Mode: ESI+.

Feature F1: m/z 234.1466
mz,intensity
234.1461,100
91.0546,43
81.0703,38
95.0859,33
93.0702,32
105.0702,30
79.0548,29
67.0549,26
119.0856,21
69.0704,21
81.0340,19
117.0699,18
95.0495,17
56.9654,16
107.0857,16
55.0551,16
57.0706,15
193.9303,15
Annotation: Best ion formula, uncertain: C12H21NNaO2+. This ion alone may not settle the call. Confidence 0.89. RT 2.5 min.
Peaks: 234.1461 C12H21NNaO2+ (precursor); 119.0856 C9H11+; 117.0699 C9H9+; 107.0857 C8H11+; 105.0702 C8H9+; 95.0859 C7H11+; 95.0495 C6H7O+; 93.0702 C7H9+; 91.0546 C7H7+; 81.0703 C6H9+; 81.0340 C5H5O+; 79.0548 C6H7+; 69.0704 C5H9+; 67.0549 C5H7+; 57.0706 C4H9+; 55.0551 C4H7+

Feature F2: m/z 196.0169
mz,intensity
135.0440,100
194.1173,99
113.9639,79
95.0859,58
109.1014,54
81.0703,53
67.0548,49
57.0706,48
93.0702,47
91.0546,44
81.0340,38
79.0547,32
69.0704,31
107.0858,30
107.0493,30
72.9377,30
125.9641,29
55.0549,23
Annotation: Fragments with one fitting formula: 107.0493 C7H7O+, 91.0546 C7H7+, 81.0340 C5H5O+, 79.0547 C6H7+. Possible markers: 91.0546 (benzyl or tropylium). No formula scored well. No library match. RT 2.6 min.

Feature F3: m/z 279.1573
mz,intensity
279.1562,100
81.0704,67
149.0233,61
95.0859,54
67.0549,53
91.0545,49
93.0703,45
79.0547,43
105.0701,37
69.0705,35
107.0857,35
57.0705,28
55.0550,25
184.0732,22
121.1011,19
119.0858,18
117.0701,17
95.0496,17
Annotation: Fragments with one fitting formula: 121.1011 C9H13+, 117.0701 C9H9+, 107.0857 C8H11+, 95.0859 C7H11+, 95.0496 C6H7O+, 93.0703 C7H9+, 81.0704 C6H9+, 79.0547 C6H7+, 69.0705 C5H9+, 67.0549 C5H7+, 57.0705 C4H9+, 55.0550 C4H7+. No formula scored well. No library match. RT 2.6 min.

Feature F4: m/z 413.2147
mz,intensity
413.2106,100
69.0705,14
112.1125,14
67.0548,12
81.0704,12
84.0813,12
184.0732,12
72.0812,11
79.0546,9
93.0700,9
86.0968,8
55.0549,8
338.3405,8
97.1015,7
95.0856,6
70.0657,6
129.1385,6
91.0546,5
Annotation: Fragments with one fitting formula: 129.1385 C7H17N2+, 112.1125 C7H14N+, 97.1015 C7H13+, 95.0856 C7H11+, 93.0700 C7H9+, 91.0546 C7H7+, 86.0968 C5H12N+, 84.0813 C5H10N+, 81.0704 C6H9+, 79.0546 C6H7+, 72.0812 C4H10N+, 70.0657 C4H8N+, 69.0705 C5H9+, 67.0548 C5H7+, 55.0549 C4H7+. Possible markers: 91.0546 (benzyl or tropylium), 84.0813 (lysine or pipecolate immonium), 70.0657 (proline immonium). No formula scored well. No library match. RT 2.6 min.

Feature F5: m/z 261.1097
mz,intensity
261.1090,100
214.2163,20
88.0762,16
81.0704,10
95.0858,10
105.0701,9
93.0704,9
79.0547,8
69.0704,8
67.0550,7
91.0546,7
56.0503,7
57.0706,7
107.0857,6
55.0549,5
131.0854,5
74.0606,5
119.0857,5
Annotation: Ion C13H18NaO4+, likely [M+Na]+ of C13H18O4; structure open. Confidence 0.77. RT 2.6 min.
Peaks: 261.1090 C13H18NaO4+ (precursor); 131.0854 C10H11+; 119.0857 C9H11+; 107.0857 C8H11+; 105.0701 C8H9+; 95.0858 C7H11+; 93.0704 C7H9+; 91.0546 C7H7+; 81.0704 C6H9+; 79.0547 C6H7+; 69.0704 C5H9+; 67.0550 C5H7+; 57.0706 C4H9+; 55.0549 C4H7+

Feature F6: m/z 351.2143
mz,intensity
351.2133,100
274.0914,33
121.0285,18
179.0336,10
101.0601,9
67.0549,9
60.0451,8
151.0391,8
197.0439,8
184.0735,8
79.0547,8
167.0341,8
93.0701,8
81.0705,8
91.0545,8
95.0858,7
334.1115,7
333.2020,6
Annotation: Fragments with one fitting formula: 101.0601 C5H9O2+, 95.0858 C7H11+, 93.0701 C7H9+, 91.0545 C7H7+, 81.0705 C6H9+, 79.0547 C6H7+, 67.0549 C5H7+, 60.0451 C2H6NO+. Possible markers: 91.0545 (benzyl or tropylium). No formula scored well. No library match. RT 2.6 min.

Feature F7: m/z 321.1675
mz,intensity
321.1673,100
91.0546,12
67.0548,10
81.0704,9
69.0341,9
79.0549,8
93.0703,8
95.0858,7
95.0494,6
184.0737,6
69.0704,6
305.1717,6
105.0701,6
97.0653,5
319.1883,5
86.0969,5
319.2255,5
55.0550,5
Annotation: Fragments with one fitting formula: 105.0701 C8H9+, 97.0653 C6H9O+, 95.0858 C7H11+, 95.0494 C6H7O+, 93.0703 C7H9+, 91.0546 C7H7+, 86.0969 C5H12N+, 81.0704 C6H9+, 79.0549 C6H7+, 69.0704 C5H9+, 69.0341 C4H5O+, 67.0548 C5H7+, 55.0550 C4H7+. Possible markers: 91.0546 (benzyl or tropylium). No formula scored well. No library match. RT 2.6 min.

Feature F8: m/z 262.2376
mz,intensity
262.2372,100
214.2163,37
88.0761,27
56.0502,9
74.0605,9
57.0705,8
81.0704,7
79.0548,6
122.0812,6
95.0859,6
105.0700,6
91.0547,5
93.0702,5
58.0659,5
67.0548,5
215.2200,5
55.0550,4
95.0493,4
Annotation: Tentatively N,N-bis(2-hydroxyethyl)decan-1-amine oxide, CCCCCCCCCC[N+]([O-])(CCO)CCO or a related isomer (C14H31NO3, [M+H]+). A better scan would help confirm this. Confidence 0.58. RT 2.5 min.
Peaks: 262.2372 C14H32NO3+ (precursor); 214.2163 C13H28NO+; 122.0812 C4H12NO3+; 105.0700 C8H9+; 95.0859 C7H11+; 95.0493 C6H7O+; 93.0702 C7H9+; 91.0547 C7H7+; 88.0761 C4H10NO+; 81.0704 C6H9+; 79.0548 C6H7+; 74.0605 C3H8NO+; 67.0548 C5H7+; 58.0659 C3H8N+; 57.0705 C4H9+; 56.0502 C3H6N+; 55.0550 C4H7+
Candidates for C14H31NO3 [M+H]+, with the chance of each: N,N-bis(2-hydroxyethyl)decan-1-amine oxide, CCCCCCCCCC[N+]([O-])(CCO)CCO (58%); something else (42%)

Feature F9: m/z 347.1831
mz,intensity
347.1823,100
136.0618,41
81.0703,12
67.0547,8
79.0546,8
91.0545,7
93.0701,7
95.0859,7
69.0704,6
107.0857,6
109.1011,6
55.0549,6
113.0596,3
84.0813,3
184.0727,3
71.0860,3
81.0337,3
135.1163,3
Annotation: Fragments with one fitting formula: 109.1011 C8H13+, 107.0857 C8H11+, 95.0859 C7H11+, 93.0701 C7H9+, 91.0545 C7H7+, 84.0813 C5H10N+, 81.0703 C6H9+, 81.0337 C5H5O+, 79.0546 C6H7+, 71.0860 C5H11+, 69.0704 C5H9+, 67.0547 C5H7+, 55.0549 C4H7+. Possible markers: 91.0545 (benzyl or tropylium). No formula scored well. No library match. RT 2.5 min.

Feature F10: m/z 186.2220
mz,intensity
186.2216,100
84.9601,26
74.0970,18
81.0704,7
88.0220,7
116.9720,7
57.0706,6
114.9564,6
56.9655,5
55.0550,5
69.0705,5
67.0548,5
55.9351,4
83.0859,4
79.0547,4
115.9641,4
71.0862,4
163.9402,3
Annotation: Best ion formula, uncertain: C12H28N+. RT 2.4 min.

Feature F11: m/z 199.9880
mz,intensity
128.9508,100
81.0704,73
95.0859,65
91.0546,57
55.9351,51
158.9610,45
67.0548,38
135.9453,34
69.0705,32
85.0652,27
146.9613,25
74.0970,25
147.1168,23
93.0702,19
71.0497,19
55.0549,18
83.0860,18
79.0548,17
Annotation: Reads as iron adduct ion (FeC5H8N2O3+). Confidence 0.97. RT 2.5 min.

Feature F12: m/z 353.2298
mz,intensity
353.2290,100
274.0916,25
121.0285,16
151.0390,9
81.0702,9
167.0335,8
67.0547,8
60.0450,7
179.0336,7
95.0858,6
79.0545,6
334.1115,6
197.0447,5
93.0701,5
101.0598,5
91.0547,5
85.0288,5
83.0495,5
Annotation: Fragments with one fitting formula: 101.0598 C5H9O2+, 95.0858 C7H11+, 93.0701 C7H9+, 91.0547 C7H7+, 85.0288 C4H5O2+, 83.0495 C5H7O+, 81.0702 C6H9+, 79.0545 C6H7+, 67.0547 C5H7+, 60.0450 C2H6NO+. Possible markers: 91.0547 (benzyl or tropylium). No formula scored well. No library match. RT 2.5 min.

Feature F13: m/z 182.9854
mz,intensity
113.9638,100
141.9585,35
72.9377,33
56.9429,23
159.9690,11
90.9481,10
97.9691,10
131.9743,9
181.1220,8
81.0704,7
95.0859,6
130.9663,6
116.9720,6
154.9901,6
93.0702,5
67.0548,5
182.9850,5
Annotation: Reads as inorganic or metal-containing ion. Confidence 0.80. RT 2.6 min.

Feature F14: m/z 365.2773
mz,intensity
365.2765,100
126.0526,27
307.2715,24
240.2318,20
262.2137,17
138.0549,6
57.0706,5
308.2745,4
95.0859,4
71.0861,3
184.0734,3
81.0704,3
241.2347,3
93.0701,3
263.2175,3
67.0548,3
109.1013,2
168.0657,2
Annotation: [M+Na]+ of C19H38N2O3; probably Lauramidopropyl betaine, CCCCCCCCCCCC(=O)NCCC[N+](C)(C)CC(=O)[O-] or a near isomer. Confidence 0.86. RT 2.6 min.
Peaks: 365.2765 C19H38N2NaO3+ (precursor); 307.2715 C17H36N2NaO+; 262.2137 C15H29NNaO+; 240.2318 C15H30NO+; 138.0549 C7H8NO2+; 126.0526 C4H9NNaO2+; 109.1013 C8H13+; 95.0859 C7H11+; 93.0701 C7H9+; 81.0704 C6H9+; 71.0861 C5H11+; 67.0548 C5H7+; 57.0706 C4H9+
Candidates for C19H38N2O3 [M+Na]+, with the chance of each: Lauramidopropyl betaine, CCCCCCCCCCCC(=O)NCCC[N+](C)(C)CC(=O)[O-] (86%); something else (14%)

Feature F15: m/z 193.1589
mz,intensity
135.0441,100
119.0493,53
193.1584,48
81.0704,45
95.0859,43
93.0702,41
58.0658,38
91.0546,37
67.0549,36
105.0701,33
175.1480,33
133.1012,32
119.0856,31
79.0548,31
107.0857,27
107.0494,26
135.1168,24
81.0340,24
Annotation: Mass differences fit H2O to 175.1480. Fragments with one fitting formula: 135.1168 C10H15+, 133.1012 C10H13+, 119.0856 C9H11+, 107.0857 C8H11+, 107.0494 C7H7O+, 105.0701 C8H9+, 95.0859 C7H11+, 93.0702 C7H9+, 91.0546 C7H7+, 81.0704 C6H9+, 81.0340 C5H5O+, 79.0548 C6H7+, 67.0549 C5H7+. Possible markers: 91.0546 (benzyl or tropylium). No formula scored well. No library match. RT 2.6 min.

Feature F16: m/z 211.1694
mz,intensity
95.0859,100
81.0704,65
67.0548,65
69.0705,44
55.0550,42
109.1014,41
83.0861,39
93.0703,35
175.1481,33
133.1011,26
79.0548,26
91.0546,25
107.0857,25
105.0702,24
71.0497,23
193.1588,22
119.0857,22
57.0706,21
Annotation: Mass differences fit H2O to 193.1588, 2 H2O to 175.1481. Fragments with one fitting formula: 109.1014 C8H13+, 107.0857 C8H11+, 95.0859 C7H11+, 93.0703 C7H9+, 83.0861 C6H11+, 81.0704 C6H9+, 79.0548 C6H7+, 71.0497 C4H7O+, 69.0705 C5H9+, 67.0548 C5H7+, 57.0706 C4H9+, 55.0550 C4H7+. No formula scored well. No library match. RT 2.6 min.

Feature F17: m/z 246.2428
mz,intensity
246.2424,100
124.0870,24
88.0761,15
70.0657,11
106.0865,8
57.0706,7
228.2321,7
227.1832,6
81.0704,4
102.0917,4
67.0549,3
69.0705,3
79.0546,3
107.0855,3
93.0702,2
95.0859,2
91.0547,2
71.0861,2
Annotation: Ion formula C14H32NO2+; adduct and structure open. Confidence 0.99. RT 2.5 min.
Peaks: 246.2424 C14H32NO2+ (precursor); 228.2321 C14H30NO+; 107.0855 C8H11+; 95.0859 C7H11+; 93.0702 C7H9+; 81.0704 C6H9+; 79.0546 C6H7+; 71.0861 C5H11+; 69.0705 C5H9+; 67.0549 C5H7+; 57.0706 C4H9+

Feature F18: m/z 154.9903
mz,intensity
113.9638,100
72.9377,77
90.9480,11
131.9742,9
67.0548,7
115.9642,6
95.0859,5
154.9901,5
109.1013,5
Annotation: Reads as iron adduct ion (FeC4H7N2O+). Confidence 0.94. RT 2.6 min.

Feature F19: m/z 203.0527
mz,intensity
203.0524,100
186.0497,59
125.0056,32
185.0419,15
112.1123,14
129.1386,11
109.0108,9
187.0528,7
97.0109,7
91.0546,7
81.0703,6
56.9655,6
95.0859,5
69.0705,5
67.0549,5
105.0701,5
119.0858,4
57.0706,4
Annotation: [M+H]+ of C12H10OS, probably Diphenylsulfoxide, [O-][S+](c1ccccc1)c1ccccc1. Confidence 0.80. RT 2.5 min.
Peaks: 203.0524 C12H11OS+ (precursor); 186.0497 C12H10S+•; 185.0419 C12H9S+; 125.0056 C6H5OS+ (*[S+]([O-])c1ccccc1); 109.0108 C6H5S+; 105.0701 C8H9+; 97.0109 C5H5S+; 91.0546 C7H7+; 67.0549 C5H7+
Candidates for C12H10OS [M+H]+, with the chance of each: Diphenylsulfoxide, [O-][S+](c1ccccc1)c1ccccc1 (80%); something else (20%)

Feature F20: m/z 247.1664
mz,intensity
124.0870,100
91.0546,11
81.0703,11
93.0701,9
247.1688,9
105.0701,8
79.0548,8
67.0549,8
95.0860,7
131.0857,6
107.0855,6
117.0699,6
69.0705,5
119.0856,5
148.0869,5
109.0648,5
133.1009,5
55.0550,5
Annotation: Best ion formula, uncertain: C12H19N6+. Confidence 0.88. RT 2.6 min.
Peaks: 247.1688 C12H19N6+ (precursor); 148.0869 C8H10N3+; 124.0870 C6H10N3+; 107.0855 C8H11+; 105.0701 C8H9+; 95.0860 C7H11+; 93.0701 C7H9+; 91.0546 C7H7+; 81.0703 C6H9+; 79.0548 C6H7+; 69.0705 C5H9+; 67.0549 C5H7+; 55.0550 C4H7+

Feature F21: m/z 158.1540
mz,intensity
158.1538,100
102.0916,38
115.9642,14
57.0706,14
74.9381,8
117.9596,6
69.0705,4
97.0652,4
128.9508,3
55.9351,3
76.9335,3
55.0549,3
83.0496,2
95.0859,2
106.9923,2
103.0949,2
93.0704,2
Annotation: Ion C9H20NO+, likely [M+H]+ of C9H19NO; structure open. Confidence 0.84. RT 2.6 min.
Peaks: 158.1538 C9H20NO+ (precursor); 102.0916 C5H12NO+; 95.0859 C7H11+; 83.0496 C5H7O+; 69.0705 C5H9+; 57.0706 C4H9+; 55.0549 C4H7+

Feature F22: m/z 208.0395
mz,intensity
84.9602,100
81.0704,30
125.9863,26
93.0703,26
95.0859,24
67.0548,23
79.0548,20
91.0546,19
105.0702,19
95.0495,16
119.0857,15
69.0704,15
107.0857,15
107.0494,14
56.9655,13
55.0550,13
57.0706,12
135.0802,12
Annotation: Fragments with one fitting formula: 69.0704 C5H9+, 67.0548 C5H7+, 57.0706 C4H9+, 55.0550 C4H7+. No formula scored well. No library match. RT 2.6 min.

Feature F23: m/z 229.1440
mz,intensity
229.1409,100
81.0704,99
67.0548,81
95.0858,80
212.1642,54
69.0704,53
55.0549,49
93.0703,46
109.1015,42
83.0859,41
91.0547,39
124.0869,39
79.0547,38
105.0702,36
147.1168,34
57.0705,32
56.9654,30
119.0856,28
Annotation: Mass differences fit C6H10O4 to 83.0859. Fragments with one fitting formula: 124.0869 C6H10N3+, 109.1015 C8H13+, 95.0858 C7H11+, 93.0703 C7H9+, 83.0859 C6H11+, 81.0704 C6H9+, 79.0547 C6H7+, 69.0704 C5H9+, 67.0548 C5H7+, 57.0705 C4H9+, 55.0549 C4H7+. Candidate ion formulas, none certain: C13H17N4+ (score 0.18, explains 83%). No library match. RT 2.5 min.

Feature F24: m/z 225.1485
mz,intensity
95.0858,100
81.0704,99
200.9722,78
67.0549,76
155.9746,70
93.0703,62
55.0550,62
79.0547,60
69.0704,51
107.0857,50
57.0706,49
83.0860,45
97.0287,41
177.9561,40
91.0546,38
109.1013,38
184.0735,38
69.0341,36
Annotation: Fragments with one fitting formula: 109.1013 C8H13+, 107.0857 C8H11+, 97.0287 C5H5O2+, 95.0858 C7H11+, 93.0703 C7H9+, 91.0546 C7H7+, 83.0860 C6H11+, 81.0704 C6H9+, 79.0547 C6H7+, 69.0704 C5H9+, 69.0341 C4H5O+, 67.0549 C5H7+, 57.0706 C4H9+, 55.0550 C4H7+. Possible markers: 91.0546 (benzyl or tropylium). No formula scored well. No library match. RT 2.6 min.

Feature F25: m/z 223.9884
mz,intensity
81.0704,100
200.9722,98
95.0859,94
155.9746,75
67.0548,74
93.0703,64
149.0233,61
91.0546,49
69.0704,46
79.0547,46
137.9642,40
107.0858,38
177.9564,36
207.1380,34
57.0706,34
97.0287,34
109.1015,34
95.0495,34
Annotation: Reads as iron adduct ion (FeC8H7N3Na+). A better scan would help confirm this. Confidence 0.92. RT 2.6 min.

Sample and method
Organism: Mus musculus
Mass spectrometer: Q Exactive
Method: C8 column, positive mode, Q Exactive
Material: heart slices
Extract: dichloromethane-methanol (3:1)
Project: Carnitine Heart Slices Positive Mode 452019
